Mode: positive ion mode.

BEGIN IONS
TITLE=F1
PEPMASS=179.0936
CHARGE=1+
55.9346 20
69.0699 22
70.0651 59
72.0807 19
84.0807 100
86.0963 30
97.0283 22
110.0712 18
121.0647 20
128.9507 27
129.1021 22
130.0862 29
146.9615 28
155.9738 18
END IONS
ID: Tentative composition C8H11N4O+. Another ion of the same compound would help confirm this. Retention 1.0 min.

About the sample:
Organism: Pseudomonas aeruginosa
Acquired on: Q Exactive
Medium: Lysogeny Broth (LB)
Extract: methanol
Strain: isolate VVP6
Material: culture
Health: cystic fibrosis clinical isolate
Project: P aeruginosa specialized metabolome
